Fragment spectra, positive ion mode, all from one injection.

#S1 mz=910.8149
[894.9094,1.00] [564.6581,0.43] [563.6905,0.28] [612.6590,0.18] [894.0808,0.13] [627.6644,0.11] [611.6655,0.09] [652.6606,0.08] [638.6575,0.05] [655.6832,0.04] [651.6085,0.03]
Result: Best ion formula, uncertain: C59H108NO5+. Another ion of the same compound would help confirm this. Some main peaks are unassigned, so the spectrum may be mixed. It comes off at 4297 s.

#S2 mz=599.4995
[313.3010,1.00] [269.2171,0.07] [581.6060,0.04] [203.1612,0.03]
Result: Composition C37H68NaO4+; not identified further. Another ion of the same compound would help confirm this. Some main peaks are unassigned, so the spectrum may be mixed. It comes off at 4295 s.

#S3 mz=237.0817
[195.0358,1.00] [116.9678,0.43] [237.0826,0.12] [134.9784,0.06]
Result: Probably not a sample metabolite as such: calcium adduct ion, CaC8H21O3S+. It comes off at 3779 s.

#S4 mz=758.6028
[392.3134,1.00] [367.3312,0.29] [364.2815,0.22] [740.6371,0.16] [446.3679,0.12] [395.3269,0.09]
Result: Best ion formula, uncertain: C43H85NO7P+. This scan alone may not settle the call. It comes off at 3766 s.

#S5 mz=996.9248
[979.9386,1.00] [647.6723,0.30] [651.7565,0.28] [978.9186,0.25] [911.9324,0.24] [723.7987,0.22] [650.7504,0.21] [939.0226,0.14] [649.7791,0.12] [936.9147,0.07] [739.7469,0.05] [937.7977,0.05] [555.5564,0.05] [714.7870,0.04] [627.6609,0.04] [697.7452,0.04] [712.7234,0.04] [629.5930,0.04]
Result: Best ion formula, uncertain: C65H122NO5+. It comes off at 4433 s.

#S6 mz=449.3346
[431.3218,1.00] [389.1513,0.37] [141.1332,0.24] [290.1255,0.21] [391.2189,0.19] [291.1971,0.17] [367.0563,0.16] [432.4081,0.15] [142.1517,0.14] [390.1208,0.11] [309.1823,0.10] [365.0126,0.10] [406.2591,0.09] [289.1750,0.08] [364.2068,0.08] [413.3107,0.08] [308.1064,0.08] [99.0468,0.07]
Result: Best ion formula, uncertain: C26H45N2O4+. It comes off at 5299 s.

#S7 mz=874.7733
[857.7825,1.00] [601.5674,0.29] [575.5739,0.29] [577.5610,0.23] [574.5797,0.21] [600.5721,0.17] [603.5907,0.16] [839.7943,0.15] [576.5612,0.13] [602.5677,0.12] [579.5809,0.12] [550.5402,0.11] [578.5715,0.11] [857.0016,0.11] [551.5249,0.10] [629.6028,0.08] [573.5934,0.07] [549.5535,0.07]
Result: Best ion formula, uncertain: C55H102NO6+. What was isolated is the M+2 isotope of that ion. It comes off at 4206 s.

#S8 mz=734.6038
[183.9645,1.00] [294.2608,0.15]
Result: Ranked ion formulas (unconfirmed): C41H85NO7P+ (54% of fragment height). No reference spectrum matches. It comes off at 3516 s.

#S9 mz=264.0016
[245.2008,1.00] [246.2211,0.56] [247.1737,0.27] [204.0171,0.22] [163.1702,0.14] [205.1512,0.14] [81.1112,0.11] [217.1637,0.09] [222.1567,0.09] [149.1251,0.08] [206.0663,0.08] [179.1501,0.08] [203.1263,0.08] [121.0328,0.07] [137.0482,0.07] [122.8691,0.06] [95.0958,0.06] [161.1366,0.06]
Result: Likely inorganic or metal-containing ion. This scan alone may not settle the call. It comes off at 5300 s.

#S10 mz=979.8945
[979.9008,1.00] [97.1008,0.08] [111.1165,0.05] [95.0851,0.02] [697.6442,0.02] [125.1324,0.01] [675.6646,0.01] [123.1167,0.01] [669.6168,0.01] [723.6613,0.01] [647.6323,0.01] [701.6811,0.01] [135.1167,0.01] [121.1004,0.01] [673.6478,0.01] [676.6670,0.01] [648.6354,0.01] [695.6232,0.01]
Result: Best ion formula, uncertain: C63H120NaO5+. It comes off at 4477 s.
Fragment ions: 95.0851: C7H11+; 97.1008: C7H13+; 111.1165: C8H15+; 121.1004: C9H13+; 123.1167: C9H15+; 125.1324: C9H17+; 135.1167: C10H15+; 697.6442: C45H86NaO3+; 701.6811: C47H89O3+; 723.6613: C47H88NaO3+; 979.9008: C63H120NaO5+ (precursor)

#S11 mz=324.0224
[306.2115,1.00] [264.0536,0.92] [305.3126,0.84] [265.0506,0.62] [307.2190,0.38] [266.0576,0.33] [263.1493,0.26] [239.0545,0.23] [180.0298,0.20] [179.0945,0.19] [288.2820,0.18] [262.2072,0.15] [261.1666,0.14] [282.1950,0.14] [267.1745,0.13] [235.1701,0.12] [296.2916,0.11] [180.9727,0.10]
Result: No formula scored well. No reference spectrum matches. It comes off at 4728 s.

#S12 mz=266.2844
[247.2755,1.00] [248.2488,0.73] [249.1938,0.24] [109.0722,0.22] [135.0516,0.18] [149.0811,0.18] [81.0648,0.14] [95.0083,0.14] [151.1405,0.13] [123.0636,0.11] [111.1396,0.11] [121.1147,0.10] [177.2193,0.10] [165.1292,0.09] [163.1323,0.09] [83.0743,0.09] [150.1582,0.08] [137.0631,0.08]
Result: No formula scored well. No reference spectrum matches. It comes off at 3469 s.

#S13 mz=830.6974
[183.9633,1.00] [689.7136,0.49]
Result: Tentatively the lipid PC O-40:1 (C48H96NO7P, [M+H]+). It comes off at 4000 s.
Fragment ions: 183.9633: C2H3NO7P+; 689.7136: C47H93O2+

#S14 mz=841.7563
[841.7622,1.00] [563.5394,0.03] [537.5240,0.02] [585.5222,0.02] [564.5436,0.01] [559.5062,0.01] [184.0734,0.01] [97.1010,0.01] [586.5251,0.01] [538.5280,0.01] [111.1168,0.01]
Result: Likely formula C53H102O5 ([M+Na]+, ion C53H102NaO5+). Likely class: Glycerolipids. It comes off at 4342 s.
Fragment ions: 97.1010: C7H13+; 111.1168: C8H15+; 184.0734: C9H12O4+•; 537.5240: C35H69O3+; 563.5394: C37H71O3+; 585.5222: C37H70NaO3+; 841.7622: C53H102NaO5+ (precursor)

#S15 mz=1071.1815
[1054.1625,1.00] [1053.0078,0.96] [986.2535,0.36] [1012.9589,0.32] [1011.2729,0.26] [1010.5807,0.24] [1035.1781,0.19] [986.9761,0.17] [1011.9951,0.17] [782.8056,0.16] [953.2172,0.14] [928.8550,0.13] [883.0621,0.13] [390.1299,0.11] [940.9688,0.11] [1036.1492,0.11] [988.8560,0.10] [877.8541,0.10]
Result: Losses from the precursor: NH3 to 1054.1625, H2O + NH3 to 1036.1492. No formula scored well. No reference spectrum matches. It comes off at 4671 s.

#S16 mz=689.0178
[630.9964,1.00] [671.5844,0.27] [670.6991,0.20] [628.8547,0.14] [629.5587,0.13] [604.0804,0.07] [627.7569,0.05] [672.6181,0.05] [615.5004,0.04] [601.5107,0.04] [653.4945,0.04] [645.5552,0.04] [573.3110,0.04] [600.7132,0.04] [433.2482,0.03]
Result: Likely inorganic or metal-containing ion. This scan alone may not settle the call. It comes off at 4674 s.

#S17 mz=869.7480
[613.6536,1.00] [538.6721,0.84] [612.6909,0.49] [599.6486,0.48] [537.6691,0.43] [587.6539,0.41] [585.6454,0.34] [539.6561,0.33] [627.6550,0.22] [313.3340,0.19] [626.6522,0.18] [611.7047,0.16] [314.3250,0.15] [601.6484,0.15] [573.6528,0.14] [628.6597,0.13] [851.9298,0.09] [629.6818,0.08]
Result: Best ion formula, uncertain: C54H102NaO6+. This scan alone may not settle the call. It comes off at 4300 s.

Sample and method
Source: Homo sapiens
Mass spectrometer: LTQ Orbitrap Velos
Time: 3 hours
Method: lipidomics, positive mode
Material: Calu-3 2B4 cells
Treatment: MERS-CoV delta35 mutant infection
Dataset: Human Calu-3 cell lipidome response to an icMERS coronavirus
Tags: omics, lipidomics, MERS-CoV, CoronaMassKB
